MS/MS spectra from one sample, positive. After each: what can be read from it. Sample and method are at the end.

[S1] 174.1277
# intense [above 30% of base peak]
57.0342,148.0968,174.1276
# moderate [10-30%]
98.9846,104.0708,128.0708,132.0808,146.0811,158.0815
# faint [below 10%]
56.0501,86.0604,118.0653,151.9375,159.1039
Ion formula probably C12H16N+. Much of the strong signal is not assigned to this ion. Eluted at 434 s.

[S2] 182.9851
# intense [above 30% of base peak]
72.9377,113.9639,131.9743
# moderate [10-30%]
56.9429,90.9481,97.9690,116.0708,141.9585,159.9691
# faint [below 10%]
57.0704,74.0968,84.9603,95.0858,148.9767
Reads as inorganic or metal-containing ion. (p = 0.80). Eluted at 433 s.

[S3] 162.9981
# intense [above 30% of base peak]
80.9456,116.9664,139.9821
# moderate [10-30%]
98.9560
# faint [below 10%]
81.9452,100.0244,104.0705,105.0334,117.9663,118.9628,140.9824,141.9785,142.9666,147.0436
Reads as inorganic or metal-containing ion. (p = 0.80). Eluted at 432 s.

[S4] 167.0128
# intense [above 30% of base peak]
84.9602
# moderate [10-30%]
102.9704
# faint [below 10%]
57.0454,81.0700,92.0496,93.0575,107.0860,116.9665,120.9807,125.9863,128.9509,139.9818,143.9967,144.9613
Reads as inorganic or metal-containing ion. (p = 0.80). Eluted at 422 s.

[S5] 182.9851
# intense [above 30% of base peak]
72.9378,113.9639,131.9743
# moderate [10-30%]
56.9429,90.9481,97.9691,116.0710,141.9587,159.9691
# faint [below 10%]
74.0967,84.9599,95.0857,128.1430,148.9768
Reads as inorganic or metal-containing ion. (p = 0.80). Eluted at 422 s.

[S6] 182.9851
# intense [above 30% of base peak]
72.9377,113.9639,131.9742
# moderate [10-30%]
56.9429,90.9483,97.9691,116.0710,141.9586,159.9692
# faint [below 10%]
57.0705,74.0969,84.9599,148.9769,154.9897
Reads as inorganic or metal-containing ion. (p = 0.80). Eluted at 427 s.

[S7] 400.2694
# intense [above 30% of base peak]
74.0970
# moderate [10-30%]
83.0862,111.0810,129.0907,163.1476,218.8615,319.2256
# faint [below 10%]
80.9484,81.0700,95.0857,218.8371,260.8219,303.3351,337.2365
Ion formula probably C21H38NO6+. (p = 0.87). Eluted at 419 s.
Fragment ions: 163.1476: C12H19+; 129.0907: C7H13O2+; 111.0810: C7H11O+; 95.0857: C7H11+; 83.0862: C6H11+; 81.0700: C6H9+; 74.0970: C4H12N+

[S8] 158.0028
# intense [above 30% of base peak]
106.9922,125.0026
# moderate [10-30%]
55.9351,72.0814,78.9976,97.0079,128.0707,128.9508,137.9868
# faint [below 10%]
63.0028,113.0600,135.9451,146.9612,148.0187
Formula: undetermined. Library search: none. Eluted at 426 s.

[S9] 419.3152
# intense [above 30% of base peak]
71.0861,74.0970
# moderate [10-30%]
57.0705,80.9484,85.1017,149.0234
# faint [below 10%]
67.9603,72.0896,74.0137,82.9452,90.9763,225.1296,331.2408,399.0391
Ion formula probably C26H43O4+. The call may need more than this one scan. Much of the strong signal is not assigned to this ion. Eluted at 432 s.

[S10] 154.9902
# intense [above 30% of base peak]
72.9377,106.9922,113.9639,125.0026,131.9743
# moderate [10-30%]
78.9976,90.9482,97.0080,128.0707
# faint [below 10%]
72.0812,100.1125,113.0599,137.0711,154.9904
Likely iron adduct ion: FeC4H7N2O+. (p = 0.90). Eluted at 434 s.

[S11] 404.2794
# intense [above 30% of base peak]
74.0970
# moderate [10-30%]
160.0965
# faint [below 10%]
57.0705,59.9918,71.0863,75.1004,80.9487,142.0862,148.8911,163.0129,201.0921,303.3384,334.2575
Ion formula C24H38NO4+; adduct and structure open. A better scan would help confirm this. (p = 0.95). Eluted at 425 s.
Fragment ions: 160.0965: C7H14NO3+; 57.0705: C4H9+

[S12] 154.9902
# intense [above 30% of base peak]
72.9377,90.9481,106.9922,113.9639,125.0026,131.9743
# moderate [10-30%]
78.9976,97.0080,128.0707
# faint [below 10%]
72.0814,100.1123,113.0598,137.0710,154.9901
Likely iron adduct ion: FeC4H7N2O+. (p = 0.90). Eluted at 428 s.

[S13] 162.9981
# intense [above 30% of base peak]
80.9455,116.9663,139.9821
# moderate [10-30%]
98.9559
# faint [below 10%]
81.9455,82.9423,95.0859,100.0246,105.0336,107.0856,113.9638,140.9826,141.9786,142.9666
Reads as inorganic or metal-containing ion. (p = 0.80). Eluted at 421 s.

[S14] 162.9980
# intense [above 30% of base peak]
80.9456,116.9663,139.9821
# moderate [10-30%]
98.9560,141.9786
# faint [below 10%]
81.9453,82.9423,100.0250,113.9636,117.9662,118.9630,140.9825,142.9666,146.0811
Reads as inorganic or metal-containing ion. (p = 0.80). Eluted at 427 s.

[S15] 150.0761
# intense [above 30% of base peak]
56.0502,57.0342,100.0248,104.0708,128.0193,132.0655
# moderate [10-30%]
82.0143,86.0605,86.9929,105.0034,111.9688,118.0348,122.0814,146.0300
Likely formula C5H11NO4 ([M+H]+, ion C5H12NO4+). Much of the strong signal is not assigned to this ion. Eluted at 430 s.

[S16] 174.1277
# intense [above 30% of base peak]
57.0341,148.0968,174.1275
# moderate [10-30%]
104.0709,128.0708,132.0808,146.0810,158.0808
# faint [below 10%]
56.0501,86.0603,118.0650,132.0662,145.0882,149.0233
Ion formula probably C12H16N+. Much of the strong signal is not assigned to this ion. Eluted at 420 s.

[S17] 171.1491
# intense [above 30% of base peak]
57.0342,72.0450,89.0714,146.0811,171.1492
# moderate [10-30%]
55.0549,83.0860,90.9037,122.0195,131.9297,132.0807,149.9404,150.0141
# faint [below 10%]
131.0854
Likely formula C9H18N2O ([M+H]+, ion C9H19N2O+). (p = 0.72). Eluted at 424 s.
Fragment ions: 171.1492: C9H19N2O+ precursor; 89.0714: C3H9N2O+ loss of C6H10; 83.0860: C6H11+ loss of C3H8N2O; 72.0450: C3H6NO+ loss of C6H13N; 57.0342: C3H5O+ loss of C6H14N2; 55.0549: C4H7+ loss of C5H12N2O

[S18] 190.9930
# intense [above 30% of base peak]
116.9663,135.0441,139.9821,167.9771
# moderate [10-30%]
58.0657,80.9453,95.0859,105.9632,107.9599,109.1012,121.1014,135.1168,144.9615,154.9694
Reads as inorganic or metal-containing ion. (p = 0.80). Eluted at 424 s.

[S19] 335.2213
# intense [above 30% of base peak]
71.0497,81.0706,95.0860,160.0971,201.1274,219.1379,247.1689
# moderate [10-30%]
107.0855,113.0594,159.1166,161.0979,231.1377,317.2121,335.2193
Likely formula C20H30O4 ([M+H]+, ion C20H31O4+). (p = 0.83). Eluted at 425 s.
Fragment ions: 335.2193: C20H31O4+ precursor; 317.2121: C20H29O3+ loss of H2O; 247.1689: C16H23O2+ loss of C4H8O2; 231.1377: C15H19O2+ loss of C5H12O2; 219.1379: C14H19O2+ loss of C6H12O2; 201.1274: C14H17O+ loss of C6H14O3; 159.1166: C12H15+ loss of C8H16O4; 113.0594: C6H9O2+; 107.0855: C8H11+; 95.0860: C7H11+; 81.0706: C6H9+; 71.0497: C4H7O+

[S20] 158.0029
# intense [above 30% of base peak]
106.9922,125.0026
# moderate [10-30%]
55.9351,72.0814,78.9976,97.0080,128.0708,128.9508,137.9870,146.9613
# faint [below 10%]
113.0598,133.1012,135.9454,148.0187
Formula: undetermined. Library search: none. Eluted at 420 s.

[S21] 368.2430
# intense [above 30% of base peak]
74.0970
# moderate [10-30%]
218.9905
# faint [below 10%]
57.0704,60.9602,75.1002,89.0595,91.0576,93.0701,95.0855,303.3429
Ion formula probably C20H34NO5+. (p = 0.85). Eluted at 425 s.
Fragment ions: 74.0970: C4H12N+; 57.0704: C4H9+

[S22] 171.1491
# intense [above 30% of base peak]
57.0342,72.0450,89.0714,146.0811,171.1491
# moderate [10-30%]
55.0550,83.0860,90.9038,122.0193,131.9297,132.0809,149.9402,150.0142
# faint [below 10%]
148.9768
Likely formula C9H18N2O ([M+H]+, ion C9H19N2O+). (p = 0.71). Eluted at 429 s.
Fragment ions: 171.1491: C9H19N2O+ precursor; 89.0714: C3H9N2O+ loss of C6H10; 83.0860: C6H11+ loss of C3H8N2O; 72.0450: C3H6NO+ loss of C6H13N; 57.0342: C3H5O+ loss of C6H14N2; 55.0550: C4H7+ loss of C5H12N2O

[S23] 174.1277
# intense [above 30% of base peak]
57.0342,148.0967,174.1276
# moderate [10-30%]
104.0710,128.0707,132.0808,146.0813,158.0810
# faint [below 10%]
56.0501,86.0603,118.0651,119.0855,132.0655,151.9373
Ion formula probably C12H16N+. Much of the strong signal is not assigned to this ion. Eluted at 427 s.

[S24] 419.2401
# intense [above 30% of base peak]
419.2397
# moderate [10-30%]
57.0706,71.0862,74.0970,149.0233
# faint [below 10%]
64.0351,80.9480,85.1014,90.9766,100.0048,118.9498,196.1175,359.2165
Ion formula probably C22H36NaO6+. (p = 0.51). Eluted at 420 s.
Fragment ions: 419.2397: C22H36NaO6+ precursor; 149.0233: C8H5O3+; 85.1014: C6H13+; 71.0862: C5H11+; 57.0706: C4H9+

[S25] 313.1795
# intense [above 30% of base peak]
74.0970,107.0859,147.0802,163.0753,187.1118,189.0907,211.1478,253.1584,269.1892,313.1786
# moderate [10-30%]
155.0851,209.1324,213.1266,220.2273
Ion formula probably C20H25O3+. (p = 0.87). Eluted at 427 s.
Fragment ions: 313.1786: C20H25O3+ precursor; 253.1584: C18H21O+ loss of C2H4O2; 211.1478: C16H19+ loss of C4H6O3; 209.1324: C16H17+ loss of C4H8O3; 189.0907: C12H13O2+ loss of C8H12O; 187.1118: C13H15O+ loss of C7H10O2; 163.0753: C10H11O2+ loss of C10H14O; 155.0851: C12H11+ loss of C8H14O3; 147.0802: C10H11O+ loss of C10H14O2; 107.0859: C8H11+

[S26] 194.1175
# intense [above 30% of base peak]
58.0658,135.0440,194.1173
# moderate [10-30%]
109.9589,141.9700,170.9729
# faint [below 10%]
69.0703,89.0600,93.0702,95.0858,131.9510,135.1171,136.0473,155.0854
Likely formula C11H15NO2 ([M+H]+, ion C11H16NO2+). (p = 0.90). Eluted at 433 s.
Fragment ions: 194.1173: C11H16NO2+ precursor; 135.1171: C10H15+ loss of CHNO2; 135.0440: C8H7O2+ loss of C3H9N; 95.0858: C7H11+ loss of C4H5NO2; 93.0702: C7H9+ loss of C4H7NO2; 69.0703: C5H9+ loss of C6H7NO2; 58.0658: C3H8N+ loss of C8H8O2

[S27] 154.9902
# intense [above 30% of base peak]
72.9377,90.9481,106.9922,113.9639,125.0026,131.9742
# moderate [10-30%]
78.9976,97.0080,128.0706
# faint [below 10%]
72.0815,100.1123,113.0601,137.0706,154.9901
Likely iron adduct ion: FeC4H7N2O+. (p = 0.90). Eluted at 422 s.

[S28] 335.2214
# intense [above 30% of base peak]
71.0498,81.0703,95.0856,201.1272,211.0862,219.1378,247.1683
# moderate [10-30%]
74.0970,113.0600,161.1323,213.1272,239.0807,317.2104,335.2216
Likely formula C20H30O4 ([M+H]+, ion C20H31O4+). (p = 0.83). Eluted at 431 s.
Fragment ions: 335.2216: C20H31O4+ precursor; 219.1378: C14H19O2+ loss of C6H12O2; 201.1272: C14H17O+ loss of C6H14O3; 161.1323: C12H17+ loss of C8H14O4; 113.0600: C6H9O2+; 95.0856: C7H11+; 81.0703: C6H9+; 71.0498: C4H7O+

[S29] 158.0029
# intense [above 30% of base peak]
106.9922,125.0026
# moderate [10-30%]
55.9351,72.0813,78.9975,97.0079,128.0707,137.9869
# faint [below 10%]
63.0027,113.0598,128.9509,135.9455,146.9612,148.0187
Formula: undetermined. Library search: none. Eluted at 432 s.

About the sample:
Source given for the study: environmental samples
Mass spectrometer: Q Exactive HF
Preparation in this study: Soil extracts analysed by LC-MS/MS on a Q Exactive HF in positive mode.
Setting: forest
Material: forest soil
Method: positive mode LC-MS/MS, Q Exactive HF
Project: Tuebingen Forest Soil Meta-Metabolome
